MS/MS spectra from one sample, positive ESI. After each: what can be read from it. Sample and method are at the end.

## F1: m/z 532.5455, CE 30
Strong [>15%] | 95.086 [C7H11+] 294.315 532.545 [C36H70NO+ precursor]
Weak [<15%] | 55.055 [C4H7+] 57.071 [C4H9+] 59.061 67.055 [C5H7+] 69.071 [C5H9+] 71.086 [C5H11+] 81.070 [C6H9+] 83.086 [C6H11+] 85.102 [C6H13+] 97.102 [C7H13+] 109.101 [C8H13+] 111.117 [C8H15+] 123.117 [C9H15+] 256.263 266.284
Identity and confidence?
Ion formula C36H70NO+; adduct and structure open.
Ranked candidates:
- 12-hydroxy-N-[(Z)-octadec-9-enyl]octadecanamide, CCCCCCCCC=CCCCCCCCCNC(=O)CCCCCCCCCCC(O)CCCCCC as [M+H-H2O]+: 15%
- N-[(9Z,12Z)-octadeca-9,12-dienyl]octadecanamide, CCCCCC=CCC=CCCCCCCCCNC(=O)CCCCCCCCCCCCCCCCC as [M+H]+: 12%
- N-(18-hydroxyoctadecyl)octadec-9-enamide, CCCCCCCCC=CCCCCCCCC(=O)NCCCCCCCCCCCCCCCCCCO as [M+H-H2O]+: 4%
- something else: 69%

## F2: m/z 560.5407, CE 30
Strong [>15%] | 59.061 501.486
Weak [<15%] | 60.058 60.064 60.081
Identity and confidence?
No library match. No formula scored well. Low-mass fragments fit 60.081 C3H10N+, 59.061 C2H7N2+.

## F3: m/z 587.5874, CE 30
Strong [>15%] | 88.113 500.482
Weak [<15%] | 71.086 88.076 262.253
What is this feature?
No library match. No formula scored well. Low-mass fragments fit 88.113 C5H14N+, 88.076 C4H10NO+, 71.086 C5H11+.

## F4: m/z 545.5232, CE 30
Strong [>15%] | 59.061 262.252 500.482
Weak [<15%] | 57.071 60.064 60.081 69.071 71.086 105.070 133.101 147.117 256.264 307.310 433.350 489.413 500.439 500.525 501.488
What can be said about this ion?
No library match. No formula scored well. Low-mass fragments fit 133.101 C10H13+, 60.081 C3H10N+, 59.061 C2H7N2+.

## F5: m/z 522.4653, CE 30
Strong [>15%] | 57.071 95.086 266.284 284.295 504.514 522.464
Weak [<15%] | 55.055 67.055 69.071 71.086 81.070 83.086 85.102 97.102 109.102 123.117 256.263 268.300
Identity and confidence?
Ion formula probably C34H61NNaO+. Another ion of the same compound would help confirm this.

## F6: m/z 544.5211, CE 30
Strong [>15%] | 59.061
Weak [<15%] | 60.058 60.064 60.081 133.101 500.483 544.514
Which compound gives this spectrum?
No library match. Candidate ion formulas, none certain: C35H66N3O+ 0.18. Low-mass fragments fit 133.101 C10H13+, 60.081 C3H10N+, 59.061 C2H7N2+.

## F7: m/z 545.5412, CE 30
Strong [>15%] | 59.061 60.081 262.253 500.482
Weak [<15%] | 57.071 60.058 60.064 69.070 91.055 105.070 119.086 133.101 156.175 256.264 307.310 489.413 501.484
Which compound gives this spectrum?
Ion formula C36H69N2O+; adduct and structure open. Another ion of the same compound would help confirm this.

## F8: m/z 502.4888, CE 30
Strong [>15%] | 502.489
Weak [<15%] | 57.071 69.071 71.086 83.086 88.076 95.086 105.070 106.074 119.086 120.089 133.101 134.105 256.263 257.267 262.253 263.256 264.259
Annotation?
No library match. No formula scored well. Low-mass fragments fit 133.101 C10H13+, 119.086 C9H11+, 105.070 C8H9+, 95.086 C7H11+, 88.076 C4H10NO+, 83.086 C6H11+, 71.086 C5H11+, 69.071 C5H9+, 57.071 C4H9+.

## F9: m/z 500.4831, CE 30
Strong [>15%] | 262.253 500.482 [C34H62NO+ precursor]
Weak [<15%] | 55.055 [C4H7+] 57.071 [C4H9+] 69.071 [C5H9+] 71.086 [C5H11+] 83.086 [C6H11+] 85.102 [C6H13+] 88.076 [C4H10NO+] 95.086 [C7H11+] 105.070 [C8H9+] 119.086 [C9H11+] 133.101 [C10H13+] 142.159 [C9H20N+] 147.117 [C11H15+] 156.175 [C10H22N+] 170.190 [C11H24N+] 256.263 [C16H34NO+]
Annotation?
Ion formula probably C34H62NO+.

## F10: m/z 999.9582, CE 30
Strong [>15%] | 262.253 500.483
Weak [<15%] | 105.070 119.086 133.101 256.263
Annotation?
Ion formula probably C68H123N2O2+. Another ion of the same compound would help confirm this.

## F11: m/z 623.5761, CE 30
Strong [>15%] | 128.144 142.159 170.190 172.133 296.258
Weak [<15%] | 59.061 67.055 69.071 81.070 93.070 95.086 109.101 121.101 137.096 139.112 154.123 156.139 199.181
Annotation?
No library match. No formula scored well. Low-mass fragments fit 156.139 C9H18NO+, 142.159 C9H20N+, 128.144 C8H18N+, 121.101 C9H13+, 109.101 C8H13+, 95.086 C7H11+, 93.070 C7H9+, 81.070 C6H9+, 69.071 C5H9+, 67.055 C5H7+, 59.061 C2H7N2+.

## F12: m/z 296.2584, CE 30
Strong [>15%] | 57.071 [C4H9+] 67.055 [C5H7+] 69.071 [C5H9+] 79.055 [C6H7+] 81.070 [C6H9+] 83.086 [C6H11+] 93.070 [C7H9+] 95.086 [C7H11+] 107.086 [C8H11+] 109.101 [C8H13+] 121.101 [C9H13+] 128.144 133.101 [C10H13+] 135.117 [C10H15+] 142.159 153.127 [C10H17O+] 279.232 296.258 [C18H34NO2+ precursor]
What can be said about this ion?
Ion formula C18H34NO2+; adduct and structure open.

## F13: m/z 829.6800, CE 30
Strong [>15%] | 86.097 [C5H12N+] 184.073 [C5H15NO4P+]
Weak [<15%] | 60.081 125.000 [C2H6O4P+] 829.681 [C47H94N2O7P+ precursor]
Annotation?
Ion formula probably C47H94N2O7P+.

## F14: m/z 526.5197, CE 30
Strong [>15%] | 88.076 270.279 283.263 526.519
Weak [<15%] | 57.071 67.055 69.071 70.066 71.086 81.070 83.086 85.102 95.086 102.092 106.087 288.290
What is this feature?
Ion formula C33H68NO3+; adduct and structure open.

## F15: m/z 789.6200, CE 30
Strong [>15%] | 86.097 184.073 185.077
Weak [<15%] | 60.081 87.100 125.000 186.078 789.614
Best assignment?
[M+H]+ of PC 36:1, C44H86NO8P. The selected precursor is its M+1 isotope peak.

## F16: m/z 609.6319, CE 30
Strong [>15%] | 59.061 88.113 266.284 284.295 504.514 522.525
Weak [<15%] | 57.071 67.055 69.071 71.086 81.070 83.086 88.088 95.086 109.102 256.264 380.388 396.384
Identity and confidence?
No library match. No formula scored well. Low-mass fragments fit 109.102 C8H13+, 95.086 C7H11+, 88.113 C5H14N+, 88.088 C3H10N3+, 83.086 C6H11+, 81.070 C6H9+, 71.086 C5H11+, 69.071 C5H9+, 59.061 C2H7N2+.

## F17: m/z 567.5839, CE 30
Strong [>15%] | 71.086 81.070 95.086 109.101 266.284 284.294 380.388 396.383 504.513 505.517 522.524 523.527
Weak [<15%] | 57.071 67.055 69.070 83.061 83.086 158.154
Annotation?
Possibly a dimer of the ion at 284.294. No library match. No formula scored well. Low-mass fragments fit 109.101 C8H13+, 95.086 C7H11+, 83.086 C6H11+, 83.061 C4H7N2+, 81.070 C6H9+, 71.086 C5H11+, 69.070 C5H9+, 67.055 C5H7+, 57.071 C4H9+.

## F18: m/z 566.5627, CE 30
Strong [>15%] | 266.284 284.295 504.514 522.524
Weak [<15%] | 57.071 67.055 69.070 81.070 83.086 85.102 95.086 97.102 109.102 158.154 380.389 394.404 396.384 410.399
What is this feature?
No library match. No formula scored well. Low-mass fragments fit 158.154 C9H20NO+, 109.102 C8H13+, 97.102 C7H13+, 95.086 C7H11+, 83.086 C6H11+, 81.070 C6H9+, 69.070 C5H9+, 67.055 C5H7+.

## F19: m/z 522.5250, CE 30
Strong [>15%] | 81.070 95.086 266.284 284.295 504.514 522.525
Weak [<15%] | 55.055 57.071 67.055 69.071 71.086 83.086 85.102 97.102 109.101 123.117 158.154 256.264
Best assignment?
Ion formula C34H68NO2+; adduct and structure open.

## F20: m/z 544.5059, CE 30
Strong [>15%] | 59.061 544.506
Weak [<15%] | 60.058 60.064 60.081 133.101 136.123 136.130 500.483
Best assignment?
Ion formula C34H67NNaO2+; adduct and structure open. Another ion of the same compound would help confirm this.

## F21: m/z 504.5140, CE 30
Strong [>15%] | 81.070 [C6H9+] 95.086 [C7H11+] 266.284 504.514 [C34H66NO+ precursor]
Weak [<15%] | 55.055 [C4H7+] 56.056 57.071 [C4H9+] 67.055 [C5H7+] 69.071 [C5H9+] 71.086 [C5H11+] 83.086 [C6H11+] 85.102 [C6H13+] 97.102 [C7H13+] 109.101 [C8H13+] 111.117 [C8H15+] 123.117 [C9H15+] 137.132 256.263
What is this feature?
Ion formula C34H66NO+; adduct and structure open.

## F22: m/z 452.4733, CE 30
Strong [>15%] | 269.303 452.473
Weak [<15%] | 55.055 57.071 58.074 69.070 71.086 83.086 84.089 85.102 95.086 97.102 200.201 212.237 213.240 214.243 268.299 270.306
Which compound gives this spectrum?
Ion formula probably C30H60NO+. The selected precursor is its M+2 isotope peak.

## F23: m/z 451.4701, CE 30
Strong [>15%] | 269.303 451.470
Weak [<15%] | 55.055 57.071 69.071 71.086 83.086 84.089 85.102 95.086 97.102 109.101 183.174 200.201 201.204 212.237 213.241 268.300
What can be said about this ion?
Ion formula C30H60NO+; adduct and structure open. The selected precursor is its M+1 isotope peak.

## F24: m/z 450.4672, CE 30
Strong [>15%] | 268.300 450.467 [C30H60NO+ precursor]
Weak [<15%] | 50.051 55.055 [C4H7+] 57.071 [C4H9+] 67.055 69.071 [C5H9+] 71.086 [C5H11+] 83.086 [C6H11+] 85.102 [C6H13+] 88.076 [C4H10NO+] 95.086 [C7H11+] 97.102 [C7H13+] 109.101 [C8H13+] 111.117 [C8H15+] 183.174 [C12H23O+] 200.201 [C12H26NO+] 212.237 [C14H30N+]
Identity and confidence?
Ion formula C30H60NO+; adduct and structure open.

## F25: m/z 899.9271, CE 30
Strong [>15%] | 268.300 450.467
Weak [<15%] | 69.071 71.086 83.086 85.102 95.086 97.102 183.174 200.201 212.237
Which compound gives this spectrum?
Ion formula C60H119N2O2+; adduct and structure open. Another ion of the same compound would help confirm this.
